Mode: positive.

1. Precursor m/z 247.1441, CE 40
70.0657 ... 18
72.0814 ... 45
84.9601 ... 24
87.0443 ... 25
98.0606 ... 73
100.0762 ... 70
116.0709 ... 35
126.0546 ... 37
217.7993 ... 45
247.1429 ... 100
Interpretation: Low-mass fragments fit 116.0709 C5H10NO2+, 100.0762 C5H10NO+, 98.0606 C5H8NO+, 87.0443 C4H7O2+, 72.0814 C4H10N+, 70.0657 C4H8N+. Ranked ion formulas (unconfirmed): C14H19N2O2+ (score 0.40, explains 58%). The spectrum may be mixed. Elutes at 277 s.

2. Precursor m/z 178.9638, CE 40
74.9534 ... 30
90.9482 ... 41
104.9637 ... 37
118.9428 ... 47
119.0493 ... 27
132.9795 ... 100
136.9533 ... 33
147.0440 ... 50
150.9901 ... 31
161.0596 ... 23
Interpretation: Likely inorganic or metal-containing ion. The spectrum may be mixed. Elutes at 277 s.

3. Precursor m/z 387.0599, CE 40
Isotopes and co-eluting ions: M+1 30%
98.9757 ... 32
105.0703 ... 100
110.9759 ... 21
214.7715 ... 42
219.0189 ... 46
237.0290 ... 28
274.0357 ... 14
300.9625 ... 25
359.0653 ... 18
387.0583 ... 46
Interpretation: Losses from the precursor: CO to 359.0653. Low-mass fragments fit 105.0703 C8H9+. Elutes at 278 s.

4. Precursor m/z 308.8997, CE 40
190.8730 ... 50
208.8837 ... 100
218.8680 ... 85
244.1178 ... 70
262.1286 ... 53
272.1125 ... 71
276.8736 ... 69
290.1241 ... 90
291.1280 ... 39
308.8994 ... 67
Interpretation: Losses from the precursor: CH4O to 276.8736. The spectrum may be mixed. Elutes at 278 s.

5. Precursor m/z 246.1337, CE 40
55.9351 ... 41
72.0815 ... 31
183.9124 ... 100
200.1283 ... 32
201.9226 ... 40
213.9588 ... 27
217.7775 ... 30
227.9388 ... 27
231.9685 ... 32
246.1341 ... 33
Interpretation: Tentative composition C11H20NO5+. This spectrum alone may not be enough to confirm it. Much of the strong signal is not assigned to this ion. The spectrum may be mixed. Elutes at 277 s.

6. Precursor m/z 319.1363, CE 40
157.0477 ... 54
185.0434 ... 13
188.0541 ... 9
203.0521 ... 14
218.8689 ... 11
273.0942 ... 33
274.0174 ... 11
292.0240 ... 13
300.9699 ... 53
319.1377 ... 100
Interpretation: Tentative composition C12H24NaO8+. The spectrum may be mixed. Elutes at 278 s.

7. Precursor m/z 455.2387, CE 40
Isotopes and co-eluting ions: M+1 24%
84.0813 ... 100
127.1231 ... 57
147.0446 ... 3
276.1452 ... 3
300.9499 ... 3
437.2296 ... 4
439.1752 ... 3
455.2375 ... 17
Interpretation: Ranked ion formulas (unconfirmed): C22H35N2O8+ (score 0.88, explains 76%). If right, neutral C22H34N2O8, [M+H]+. If C22H35N2O8+: fragments: 437.2296 C22H33N2O7+, 127.1231 C7H15N2+, 84.0813 C5H10N+. Elutes at 277 s.

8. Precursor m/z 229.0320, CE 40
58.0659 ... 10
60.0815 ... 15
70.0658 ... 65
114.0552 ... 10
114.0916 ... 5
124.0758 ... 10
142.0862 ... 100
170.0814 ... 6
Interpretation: No annotation. The spectrum may be mixed. Elutes at 277 s.

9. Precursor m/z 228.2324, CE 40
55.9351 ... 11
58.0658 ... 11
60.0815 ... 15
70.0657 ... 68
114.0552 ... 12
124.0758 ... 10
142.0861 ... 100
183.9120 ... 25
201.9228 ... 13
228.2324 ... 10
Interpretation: Low-mass fragments fit 70.0657 C4H8N+, 60.0815 C3H10N+, 58.0658 C3H8N+. The spectrum may be mixed. Elutes at 277 s.

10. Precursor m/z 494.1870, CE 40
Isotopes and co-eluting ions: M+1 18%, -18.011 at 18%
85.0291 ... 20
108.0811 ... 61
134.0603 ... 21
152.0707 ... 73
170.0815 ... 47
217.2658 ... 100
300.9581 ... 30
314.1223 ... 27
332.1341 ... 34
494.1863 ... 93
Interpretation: Ion C20H32NO13+, likely [M+H]+ of C20H31NO13; structure open. Likely class: Pyridines and derivatives. Elutes at 277 s.
Peak formulas, by exact mass: 494.1863 = C20H32NO13+ (precursor) | 332.1341 = C14H22NO8+ (C6H10O5 lost) | 170.0815 = C8H12NO3+ | 152.0707 = C8H10NO2+ | 134.0603 = C8H8NO+ | 108.0811 = C7H10N+ | 85.0291 = C4H5O2+
Structure candidates for C20H31NO13 [M+H]+, most likely first: 0.09 Cc1ncc(COC2OC(CO)C(OC3OC(CO)C(O)C(O)C3O)C(O)C2O)c(CO)c1O | 0.06 Cc1ncc(COC2(COC3(CO)OC(CO)C(O)C3O)OC(CO)C(O)C2O)c(CO)c1O | 0.05 Cc1ncc(CO)c(COC2OC(COC3OC(CO)C(O)C(O)C3O)C(O)C(O)C2O)c1O | 0.05 Cc1ncc(COC2OC(CO)C(O)C(O)C2O)c(COC2OC(CO)C(O)C(O)C2O)c1O (in silico) | 0.75 other

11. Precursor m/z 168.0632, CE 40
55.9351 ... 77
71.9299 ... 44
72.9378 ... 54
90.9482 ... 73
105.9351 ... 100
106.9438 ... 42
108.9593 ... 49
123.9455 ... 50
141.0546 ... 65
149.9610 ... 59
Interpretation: Likely inorganic or metal-containing ion. The spectrum may be mixed. Elutes at 278 s.

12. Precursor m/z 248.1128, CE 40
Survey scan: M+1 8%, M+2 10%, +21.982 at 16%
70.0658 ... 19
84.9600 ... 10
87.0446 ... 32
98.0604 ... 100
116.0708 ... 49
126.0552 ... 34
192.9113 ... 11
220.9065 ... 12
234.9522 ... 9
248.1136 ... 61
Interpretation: Tentative composition C10H18NO6+. Elutes at 278 s.
Peak formulas, by exact mass: 248.1136 = C10H18NO6+ (precursor) | 126.0552 = C6H8NO2+ (C4H10O4 lost) | 116.0708 = C5H10NO2+ (C5H8O4 lost) | 98.0604 = C5H8NO+ (C5H10O5 lost) | 87.0446 = C4H7O2+ (C6H11NO4 lost) | 70.0658 = C4H8N+ (C6H10O6 lost)

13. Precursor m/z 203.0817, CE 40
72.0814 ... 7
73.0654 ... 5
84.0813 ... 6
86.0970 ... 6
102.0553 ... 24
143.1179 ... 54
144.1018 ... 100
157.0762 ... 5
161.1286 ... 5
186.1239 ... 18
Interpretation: Low-mass fragments fit 72.0814 C4H10N+. The spectrum may be mixed. Elutes at 277 s.

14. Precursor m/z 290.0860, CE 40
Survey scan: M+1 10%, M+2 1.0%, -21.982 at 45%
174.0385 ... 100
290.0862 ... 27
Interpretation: [M+Na]+ of C10H13N5O4; a weak lead is 2'-Deoxyguanosine, N=c1nc(O)c2ncn(C3CC(O)C(CO)O3)c2[nH]1 or something close to it. Elutes at 277 s.
Peak formulas, by exact mass: 290.0862 = C10H13N5NaO4+ (precursor) | 174.0385 = C5H5N5NaO+ (C5H8O3 lost)
Structure candidates for C10H13N5O4 [M+Na]+, most likely first: 0.36 2'-Deoxyguanosine, N=c1nc(O)c2ncn(C3CC(O)C(CO)O3)c2[nH]1 | 0.05 Nc1nc(=O)c2ncn(C3OC(CO)CC3O)c2[nH]1 | 0.59 other

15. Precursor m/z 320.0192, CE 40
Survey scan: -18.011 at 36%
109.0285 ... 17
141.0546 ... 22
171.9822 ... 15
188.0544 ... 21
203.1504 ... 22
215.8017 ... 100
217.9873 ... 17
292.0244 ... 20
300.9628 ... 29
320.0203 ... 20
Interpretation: Losses from the precursor: CO to 292.0244. Low-mass fragments fit 109.0285 C6H5O2+. Elutes at 277 s.

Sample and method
Source: Triticum aestivum
Instrument: Thermo Q Exactive HF-X Orbitrap
Material: grain
Method: positive polarity, C18
Extract: 80% methanol
Strain: Zhoumai 22
Run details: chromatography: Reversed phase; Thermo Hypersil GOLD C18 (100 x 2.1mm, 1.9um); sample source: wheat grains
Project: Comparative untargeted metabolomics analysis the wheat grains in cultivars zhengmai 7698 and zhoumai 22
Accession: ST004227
